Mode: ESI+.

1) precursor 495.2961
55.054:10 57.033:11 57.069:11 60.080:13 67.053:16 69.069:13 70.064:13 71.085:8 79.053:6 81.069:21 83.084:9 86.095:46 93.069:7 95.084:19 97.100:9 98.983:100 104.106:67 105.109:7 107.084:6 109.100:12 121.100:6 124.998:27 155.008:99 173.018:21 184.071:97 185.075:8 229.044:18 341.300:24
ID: Low-mass fragments fit 67.053 C5H7+, 60.080 C3H10N+, 57.069 C4H9+, 57.033 C3H5O+, 55.054 C4H7+. No formula scored well. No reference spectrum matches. Elutes at 440 s.

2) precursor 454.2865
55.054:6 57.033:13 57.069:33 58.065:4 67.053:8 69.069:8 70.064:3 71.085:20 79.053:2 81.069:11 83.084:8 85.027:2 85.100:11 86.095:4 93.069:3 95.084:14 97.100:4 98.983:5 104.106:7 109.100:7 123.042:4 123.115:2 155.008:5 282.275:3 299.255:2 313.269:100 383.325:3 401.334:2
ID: Low-mass fragments fit 57.069 C4H9+, 57.033 C3H5O+, 55.054 C4H7+. No formula scored well. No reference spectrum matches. Elutes at 437 s.

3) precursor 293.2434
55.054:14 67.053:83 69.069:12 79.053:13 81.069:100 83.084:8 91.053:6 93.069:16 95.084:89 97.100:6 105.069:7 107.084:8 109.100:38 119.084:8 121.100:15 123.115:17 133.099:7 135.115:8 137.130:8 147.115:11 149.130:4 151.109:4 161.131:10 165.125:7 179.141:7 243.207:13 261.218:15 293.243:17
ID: Losses from the precursor: CH4O to 261.218. Low-mass fragments fit 55.054 C4H7+. No formula scored well. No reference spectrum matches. Elutes at 426 s.

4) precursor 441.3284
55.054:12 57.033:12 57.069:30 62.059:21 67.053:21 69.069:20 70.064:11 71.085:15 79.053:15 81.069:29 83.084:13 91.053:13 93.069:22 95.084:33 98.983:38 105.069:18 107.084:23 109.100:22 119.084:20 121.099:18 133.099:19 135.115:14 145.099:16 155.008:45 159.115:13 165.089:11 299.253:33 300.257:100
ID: Low-mass fragments fit 62.059 C2H8NO+, 57.069 C4H9+, 57.033 C3H5O+, 55.054 C4H7+. No formula scored well. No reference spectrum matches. Elutes at 437 s.

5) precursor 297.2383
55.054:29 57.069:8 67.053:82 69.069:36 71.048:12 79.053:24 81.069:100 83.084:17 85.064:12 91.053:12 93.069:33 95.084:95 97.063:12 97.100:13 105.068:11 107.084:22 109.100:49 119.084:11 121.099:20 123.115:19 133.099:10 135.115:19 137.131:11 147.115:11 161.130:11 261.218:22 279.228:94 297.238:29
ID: Losses from the precursor: H2O to 279.228, 2 H2O to 261.218. Low-mass fragments fit 57.069 C4H9+, 55.054 C4H7+. No formula scored well. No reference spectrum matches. Elutes at 432 s.

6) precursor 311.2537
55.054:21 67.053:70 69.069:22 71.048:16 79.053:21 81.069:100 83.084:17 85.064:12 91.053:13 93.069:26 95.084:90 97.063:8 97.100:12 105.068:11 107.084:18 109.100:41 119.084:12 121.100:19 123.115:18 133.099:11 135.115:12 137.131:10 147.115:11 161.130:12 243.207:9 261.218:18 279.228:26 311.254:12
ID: Losses from the precursor: CH4O to 279.228. Low-mass fragments fit 55.054 C4H7+. No formula scored well. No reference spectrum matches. Elutes at 425 s.

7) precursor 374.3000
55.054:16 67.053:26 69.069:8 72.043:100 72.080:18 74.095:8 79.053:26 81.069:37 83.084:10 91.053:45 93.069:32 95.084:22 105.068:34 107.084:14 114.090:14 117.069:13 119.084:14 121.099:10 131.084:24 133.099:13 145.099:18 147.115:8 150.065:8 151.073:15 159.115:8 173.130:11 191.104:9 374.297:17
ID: Low-mass fragments fit 67.053 C5H7+, 55.054 C4H7+. No formula scored well. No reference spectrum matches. Elutes at 442 s.

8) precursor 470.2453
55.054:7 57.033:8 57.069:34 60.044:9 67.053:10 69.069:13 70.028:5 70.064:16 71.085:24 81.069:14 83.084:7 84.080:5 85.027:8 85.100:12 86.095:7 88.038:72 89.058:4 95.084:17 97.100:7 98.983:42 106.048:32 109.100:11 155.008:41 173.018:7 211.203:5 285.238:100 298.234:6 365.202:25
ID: Low-mass fragments fit 60.044 C2H6NO+, 57.069 C4H9+, 57.033 C3H5O+, 55.054 C4H7+. No formula scored well. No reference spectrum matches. Elutes at 429 s.

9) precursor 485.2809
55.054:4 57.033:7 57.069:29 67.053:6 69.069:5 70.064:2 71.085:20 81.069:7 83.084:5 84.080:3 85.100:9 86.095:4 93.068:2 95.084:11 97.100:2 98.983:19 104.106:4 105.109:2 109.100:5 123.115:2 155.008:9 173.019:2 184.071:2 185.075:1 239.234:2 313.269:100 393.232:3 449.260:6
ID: Low-mass fragments fit 67.053 C5H7+, 57.069 C4H9+, 57.033 C3H5O+. No formula scored well. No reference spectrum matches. Elutes at 428 s.

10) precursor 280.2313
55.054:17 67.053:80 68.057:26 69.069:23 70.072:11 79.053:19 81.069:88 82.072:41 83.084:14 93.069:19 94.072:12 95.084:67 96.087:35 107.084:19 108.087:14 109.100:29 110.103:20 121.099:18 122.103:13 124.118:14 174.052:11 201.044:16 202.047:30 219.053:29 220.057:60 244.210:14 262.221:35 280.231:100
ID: Losses from the precursor: H2O to 262.221, 2 H2O to 244.210. Low-mass fragments fit 55.054 C4H7+. No formula scored well. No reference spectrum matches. Elutes at 431 s.

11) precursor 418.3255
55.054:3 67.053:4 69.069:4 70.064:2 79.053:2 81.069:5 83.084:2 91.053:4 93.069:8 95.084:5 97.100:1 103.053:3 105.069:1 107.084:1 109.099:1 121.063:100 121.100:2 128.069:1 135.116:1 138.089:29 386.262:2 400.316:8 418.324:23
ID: Tentative formulas, best first: C25H44N3S+ (score 0.10, explains 33%). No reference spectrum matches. Elutes at 426 s.

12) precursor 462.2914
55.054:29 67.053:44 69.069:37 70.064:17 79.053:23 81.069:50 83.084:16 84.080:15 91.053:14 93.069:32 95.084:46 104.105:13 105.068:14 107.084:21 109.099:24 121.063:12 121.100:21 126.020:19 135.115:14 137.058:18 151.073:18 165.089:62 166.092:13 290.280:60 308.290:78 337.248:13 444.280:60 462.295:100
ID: Losses from the precursor: H2O to 444.280. Low-mass fragments fit 55.054 C4H7+. No formula scored well. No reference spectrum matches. Elutes at 444 s.

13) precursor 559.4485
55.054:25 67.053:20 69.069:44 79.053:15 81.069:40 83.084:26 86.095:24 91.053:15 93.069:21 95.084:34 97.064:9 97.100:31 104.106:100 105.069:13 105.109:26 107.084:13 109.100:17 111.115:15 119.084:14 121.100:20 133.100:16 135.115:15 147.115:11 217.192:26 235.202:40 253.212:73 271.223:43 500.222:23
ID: Low-mass fragments fit 67.053 C5H7+, 55.054 C4H7+. No formula scored well. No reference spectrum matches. Elutes at 433 s.

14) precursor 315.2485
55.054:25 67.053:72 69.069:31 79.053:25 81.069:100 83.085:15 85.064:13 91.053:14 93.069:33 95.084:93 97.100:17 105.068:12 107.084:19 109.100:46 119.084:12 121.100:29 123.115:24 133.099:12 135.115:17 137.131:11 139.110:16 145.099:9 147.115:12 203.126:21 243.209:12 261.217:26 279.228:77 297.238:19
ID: Losses from the precursor: H2O to 297.238, 2 H2O to 279.228, 3 H2O to 261.217. Low-mass fragments fit 55.054 C4H7+. No formula scored well. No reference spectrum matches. Elutes at 426 s.

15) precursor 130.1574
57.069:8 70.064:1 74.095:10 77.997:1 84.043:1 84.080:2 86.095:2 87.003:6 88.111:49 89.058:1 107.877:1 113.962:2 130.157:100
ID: Losses from the precursor: C3H6 to 88.111, C4H8 to 74.095. Low-mass fragments fit 57.069 C4H9+. No formula scored well. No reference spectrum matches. Elutes at 443 s.

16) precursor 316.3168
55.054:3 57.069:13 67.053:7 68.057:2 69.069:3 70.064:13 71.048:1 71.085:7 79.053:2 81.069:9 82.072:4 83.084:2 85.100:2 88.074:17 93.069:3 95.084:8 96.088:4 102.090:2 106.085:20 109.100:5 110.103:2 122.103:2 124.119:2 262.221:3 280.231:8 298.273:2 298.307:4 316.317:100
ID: Losses from the precursor: H2O to 298.307. Low-mass fragments fit 57.069 C4H9+, 55.054 C4H7+. No formula scored well. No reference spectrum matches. Elutes at 430 s.

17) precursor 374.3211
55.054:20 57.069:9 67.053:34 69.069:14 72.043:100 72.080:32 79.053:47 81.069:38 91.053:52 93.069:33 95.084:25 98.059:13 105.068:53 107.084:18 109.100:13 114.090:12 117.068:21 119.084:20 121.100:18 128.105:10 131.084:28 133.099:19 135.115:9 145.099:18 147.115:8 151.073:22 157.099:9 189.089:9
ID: Low-mass fragments fit 57.069 C4H9+, 55.054 C4H7+. No formula scored well. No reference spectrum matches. Elutes at 442 s.

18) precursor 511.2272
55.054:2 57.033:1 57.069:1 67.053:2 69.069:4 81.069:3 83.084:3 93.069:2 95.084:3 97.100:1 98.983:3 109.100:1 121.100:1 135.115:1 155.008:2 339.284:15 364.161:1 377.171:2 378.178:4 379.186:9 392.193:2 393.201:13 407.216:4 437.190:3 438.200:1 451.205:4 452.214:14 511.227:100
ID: Losses from the precursor: C2H4O2 to 451.205, C5H8O4 to 379.186. Low-mass fragments fit 67.053 C5H7+, 57.069 C4H9+, 57.033 C3H5O+, 55.054 C4H7+. No formula scored well. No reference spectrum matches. Elutes at 434 s.

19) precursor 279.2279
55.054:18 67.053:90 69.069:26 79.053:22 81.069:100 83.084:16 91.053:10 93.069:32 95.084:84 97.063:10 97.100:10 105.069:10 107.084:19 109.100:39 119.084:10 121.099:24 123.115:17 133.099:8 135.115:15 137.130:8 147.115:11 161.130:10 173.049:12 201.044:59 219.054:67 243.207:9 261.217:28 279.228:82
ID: Losses from the precursor: H2O to 261.217. Low-mass fragments fit 55.054 C4H7+. No formula scored well. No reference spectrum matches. Elutes at 435 s.

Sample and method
Source: Mus musculus
Instrument: Q Exactive
Sample: strain: C57BL/6J; method: Q Exactive; material: feces
Title: Hyperglycemic Gut Antibiotic Resilience
Keywords: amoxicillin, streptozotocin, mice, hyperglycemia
